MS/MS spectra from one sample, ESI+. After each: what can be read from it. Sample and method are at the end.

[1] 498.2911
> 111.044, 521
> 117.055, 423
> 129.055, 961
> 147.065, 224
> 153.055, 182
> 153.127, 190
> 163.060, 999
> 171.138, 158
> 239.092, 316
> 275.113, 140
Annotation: Tentatively CCCCCCCC(CC(=O)O)OC1OC(C)C(O)C(O)C1OC1OC(C)C(O)C(O)C1O or a related isomer (C22H40O11, [M+NH4]+). Confidence 0.51. It comes off at 4.9 min.
Candidates for C22H40O11 [M+NH4]+, with the chance of each: CCCCCCCC(CC(=O)O)OC1OC(C)C(O)C(O)C1OC1OC(C)C(O)C(O)C1O, p=0.27; other, p=0.73
Fragment ions: 111.044 C6H7O2+; 117.055 C5H9O3+; 129.055 C6H9O3+; 147.065 C6H11O4+; 153.055 C8H9O3+; 153.127 C10H17O+; 163.060 C6H11O5+; 171.138 C10H19O2+; 239.092 C12H15O5+

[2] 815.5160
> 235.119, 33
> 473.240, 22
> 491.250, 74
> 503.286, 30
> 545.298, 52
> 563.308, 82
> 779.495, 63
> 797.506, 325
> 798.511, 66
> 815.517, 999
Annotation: Precursor loses H2O to 797.506, 2 H2O to 779.495. No formula scored well. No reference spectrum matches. It comes off at 5.9 min.

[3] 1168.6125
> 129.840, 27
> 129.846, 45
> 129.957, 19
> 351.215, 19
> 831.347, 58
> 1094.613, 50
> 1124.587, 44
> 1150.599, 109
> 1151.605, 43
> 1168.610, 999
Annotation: Tentatively Tripropeptin D, CC(C)CCCCCCCCCCC1CC(=O)NC(C(C)O)C(=O)N2CCCC2C(=O)N2CCCC2C(=O)NC(CCCN=C(N)N)C(=O)NC(C(O)C(=O)O)C(=O)NC(CO)C(=O)N2CCC(O)C2C(=O)NC(C(O)C(=O)O)C(=O)O1 or a related isomer (C52H85N11O19, [M+H]+). Likely class: Peptidomimetics. Confidence 0.52. It comes off at 6.2 min.
Candidates for C52H85N11O19 [M+H]+, with the chance of each: Tripropeptin D, CC(C)CCCCCCCCCCC1CC(=O)NC(C(C)O)C(=O)N2CCCC2C(=O)N2CCCC2C(=O)NC(CCCN=C(N)N)C(=O)NC(C(O)C(=O)O)C(=O)NC(CO)C(=O)N2CCC(O)C2C(=O)NC(C(O)C(=O)O)C(=O)O1, p=0.35; other, p=0.65
Fragment ions: 831.347 C32H51N10O16+; 1094.613 C50H84N11O16+ (loss of C2H2O3); 1124.587 C50H82N11O18+ (loss of C2H4O); 1150.599 C52H84N11O18+ (loss of H2O); 1168.610 C52H86N11O19+ precursor

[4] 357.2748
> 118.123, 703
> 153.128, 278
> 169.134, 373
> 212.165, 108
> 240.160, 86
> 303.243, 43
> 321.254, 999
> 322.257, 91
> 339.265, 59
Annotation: Tentatively CCCCCCCC=CC(=O)NC(CO)C(=O)NC(CO)CC(C)C (C19H36N2O4, [M+H]+). Likely class: Carboxylic acids and derivatives. Confidence 0.63. It comes off at 6.3 min.
Candidates for C19H36N2O4 [M+H]+, with the chance of each: CCCCCCCC=CC(=O)NC(CO)C(=O)NC(CO)CC(C)C, p=0.63; other, p=0.37
Fragment ions: 118.123 C6H16NO+; 153.128 C10H17O+; 169.134 C9H17N2O+; 212.165 C12H22NO2+; 240.160 C13H22NO3+; 303.243 C19H31N2O+ (loss of 3 H2O); 321.254 C19H33N2O2+ (loss of 2 H2O); 339.265 C19H35N2O3+ (loss of H2O)

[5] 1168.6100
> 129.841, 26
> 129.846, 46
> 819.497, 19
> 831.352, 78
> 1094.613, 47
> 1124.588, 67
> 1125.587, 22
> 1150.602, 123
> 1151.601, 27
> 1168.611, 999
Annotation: Tentatively Tripropeptin D, CC(C)CCCCCCCCCCC1CC(=O)NC(C(C)O)C(=O)N2CCCC2C(=O)N2CCCC2C(=O)NC(CCCN=C(N)N)C(=O)NC(C(O)C(=O)O)C(=O)NC(CO)C(=O)N2CCC(O)C2C(=O)NC(C(O)C(=O)O)C(=O)O1 or a related isomer (C52H85N11O19, [M+H]+). Likely class: Peptidomimetics. Confidence 0.52. It comes off at 6.3 min.
Candidates for C52H85N11O19 [M+H]+, with the chance of each: Tripropeptin D, CC(C)CCCCCCCCCCC1CC(=O)NC(C(C)O)C(=O)N2CCCC2C(=O)N2CCCC2C(=O)NC(CCCN=C(N)N)C(=O)NC(C(O)C(=O)O)C(=O)NC(CO)C(=O)N2CCC(O)C2C(=O)NC(C(O)C(=O)O)C(=O)O1, p=0.35; other, p=0.65
Fragment ions: 1094.613 C50H84N11O16+ (loss of C2H2O3); 1124.588 C50H82N11O18+ (loss of C2H4O); 1150.602 C52H84N11O18+ (loss of H2O); 1168.611 C52H86N11O19+ precursor

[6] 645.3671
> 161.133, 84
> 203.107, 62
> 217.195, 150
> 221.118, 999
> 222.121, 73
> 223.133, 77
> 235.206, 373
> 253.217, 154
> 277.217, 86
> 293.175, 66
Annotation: Fragments with one fitting formula: 161.133 C12H17+. No formula scored well. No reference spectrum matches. It comes off at 6.4 min.

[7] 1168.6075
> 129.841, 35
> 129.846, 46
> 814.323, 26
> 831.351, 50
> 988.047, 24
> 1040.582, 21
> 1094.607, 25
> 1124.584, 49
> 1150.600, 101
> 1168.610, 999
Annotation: Tentatively Tripropeptin D, CC(C)CCCCCCCCCCC1CC(=O)NC(C(C)O)C(=O)N2CCCC2C(=O)N2CCCC2C(=O)NC(CCCN=C(N)N)C(=O)NC(C(O)C(=O)O)C(=O)NC(CO)C(=O)N2CCC(O)C2C(=O)NC(C(O)C(=O)O)C(=O)O1 or a related isomer (C52H85N11O19, [M+H]+). Likely class: Peptidomimetics. Confidence 0.52. It comes off at 6.4 min.
Candidates for C52H85N11O19 [M+H]+, with the chance of each: Tripropeptin D, CC(C)CCCCCCCCCCC1CC(=O)NC(C(C)O)C(=O)N2CCCC2C(=O)N2CCCC2C(=O)NC(CCCN=C(N)N)C(=O)NC(C(O)C(=O)O)C(=O)NC(CO)C(=O)N2CCC(O)C2C(=O)NC(C(O)C(=O)O)C(=O)O1, p=0.35; other, p=0.65
Fragment ions: 1124.584 C50H82N11O18+ (loss of C2H4O); 1150.600 C52H84N11O18+ (loss of H2O); 1168.610 C52H86N11O19+ precursor

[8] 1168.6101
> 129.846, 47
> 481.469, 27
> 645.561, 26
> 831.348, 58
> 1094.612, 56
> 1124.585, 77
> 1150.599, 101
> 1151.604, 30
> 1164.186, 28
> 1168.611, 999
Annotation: Likely Tripropeptin D, CC(C)CCCCCCCCCCC1CC(=O)NC(C(C)O)C(=O)N2CCCC2C(=O)N2CCCC2C(=O)NC(CCCN=C(N)N)C(=O)NC(C(O)C(=O)O)C(=O)NC(CO)C(=O)N2CCC(O)C2C(=O)NC(C(O)C(=O)O)C(=O)O1 or a close isomer (C52H85N11O19, [M+H]+). Confidence 0.77. It comes off at 6.4 min.
Candidates for C52H85N11O19 [M+H]+, with the chance of each: Tripropeptin D, CC(C)CCCCCCCCCCC1CC(=O)NC(C(C)O)C(=O)N2CCCC2C(=O)N2CCCC2C(=O)NC(CCCN=C(N)N)C(=O)NC(C(O)C(=O)O)C(=O)NC(CO)C(=O)N2CCC(O)C2C(=O)NC(C(O)C(=O)O)C(=O)O1, p=0.77; other, p=0.23
Fragment ions: 481.469 C26H57N8+; 1094.612 C50H84N11O16+ (loss of C2H2O3); 1124.585 C50H82N11O18+ (loss of C2H4O); 1150.599 C52H84N11O18+ (loss of H2O); 1168.611 C52H86N11O19+ precursor

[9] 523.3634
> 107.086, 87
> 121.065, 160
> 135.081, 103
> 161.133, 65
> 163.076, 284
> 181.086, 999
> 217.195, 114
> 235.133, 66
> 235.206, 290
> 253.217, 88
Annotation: Best ion formula, uncertain: C30H51O7+. Confidence 0.84. It comes off at 6.8 min.
Fragment ions: 107.086 C8H11+; 121.065 C8H9O+; 135.081 C9H11O+; 161.133 C12H17+; 163.076 C10H11O2+; 181.086 C10H13O3+; 217.195 C16H25+; 235.133 C14H19O3+; 235.206 C16H27O+; 253.217 C16H29O2+

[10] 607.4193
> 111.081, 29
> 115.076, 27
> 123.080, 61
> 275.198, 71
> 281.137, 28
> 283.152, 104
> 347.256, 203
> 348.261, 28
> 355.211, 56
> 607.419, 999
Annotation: Fragments with one fitting formula: 123.080 C8H11O+, 115.076 C6H11O2+, 111.081 C7H11O+. Formula candidates: C33H60NaO8+ (86% of fragment height). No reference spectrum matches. It comes off at 7.0 min.

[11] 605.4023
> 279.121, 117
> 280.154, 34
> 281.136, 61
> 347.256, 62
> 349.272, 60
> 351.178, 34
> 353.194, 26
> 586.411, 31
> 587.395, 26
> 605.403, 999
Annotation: C33H58NaO8+; most likely C33H58O8 as [M+Na]+. No structure assigned. This scan alone may not settle the call. Confidence 0.78. It comes off at 7.0 min.
Fragment ions: 279.121 C13H20NaO5+; 281.136 C13H22NaO5+; 347.256 C20H36NaO3+; 349.272 C20H38NaO3+; 351.178 C17H28NaO6+; 353.194 C17H30NaO6+; 587.395 C33H56NaO7+ (loss of H2O); 605.403 C33H58NaO8+ precursor

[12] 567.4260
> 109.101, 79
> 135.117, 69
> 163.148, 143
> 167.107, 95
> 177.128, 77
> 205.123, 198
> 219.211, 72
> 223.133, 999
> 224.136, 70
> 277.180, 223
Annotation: Best ion formula, uncertain: C33H59O7+. Confidence 0.53. It comes off at 7.1 min.
Fragment ions: 109.101 C8H13+; 135.117 C10H15+; 163.148 C12H19+; 167.107 C10H15O2+; 177.128 C12H17O+; 205.123 C13H17O2+; 219.211 C16H27+; 223.133 C13H19O3+; 277.180 C17H25O3+

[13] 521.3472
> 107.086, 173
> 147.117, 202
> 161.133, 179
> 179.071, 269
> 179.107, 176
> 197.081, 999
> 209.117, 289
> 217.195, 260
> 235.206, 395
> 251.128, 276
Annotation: Best ion formula, uncertain: C30H49O7+. Confidence 0.89. It comes off at 7.1 min.
Fragment ions: 107.086 C8H11+; 147.117 C11H15+; 161.133 C12H17+; 179.071 C10H11O3+; 179.107 C11H15O2+; 197.081 C10H13O4+; 209.117 C12H17O3+; 217.195 C16H25+; 235.206 C16H27O+; 251.128 C14H19O4+

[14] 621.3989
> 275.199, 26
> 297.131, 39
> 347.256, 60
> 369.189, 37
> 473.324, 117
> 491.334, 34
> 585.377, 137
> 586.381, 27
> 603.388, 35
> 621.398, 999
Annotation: C33H58NaO9+; most likely C33H58O9 as [M+Na]+. No structure assigned. Confidence 0.84. It comes off at 7.2 min.
Fragment ions: 275.199 C16H28NaO2+; 297.131 C13H22NaO6+; 347.256 C20H36NaO3+; 369.189 C17H30NaO7+; 473.324 C27H46NaO5+; 491.334 C27H48NaO6+; 603.388 C33H56NaO8+ (loss of H2O); 621.398 C33H58NaO9+ precursor

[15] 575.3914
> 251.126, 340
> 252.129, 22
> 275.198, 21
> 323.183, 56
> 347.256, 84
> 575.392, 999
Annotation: Best ion formula, uncertain: C32H56NaO7+. This ion alone may not settle the call. Confidence 0.53. It comes off at 7.2 min.
Fragment ions: 251.126 C12H20NaO4+; 275.198 C16H28NaO2+; 323.183 C16H28NaO5+; 347.256 C20H36NaO3+; 575.392 C32H56NaO7+ precursor

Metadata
Organism: Variovorax sp. YR750
MS platform: Q Exactive
Study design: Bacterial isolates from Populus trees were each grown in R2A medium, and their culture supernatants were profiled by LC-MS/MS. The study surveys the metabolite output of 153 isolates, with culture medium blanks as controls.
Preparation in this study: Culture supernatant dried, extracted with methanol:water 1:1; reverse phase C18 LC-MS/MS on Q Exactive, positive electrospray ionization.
Medium: R2A
Extract: methanol-water (1:1)
Method: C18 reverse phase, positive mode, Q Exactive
Strain: Variovorax sp. YR750
Material: culture supernatant
Study: Populus trees 153 microbial isolates
MassIVE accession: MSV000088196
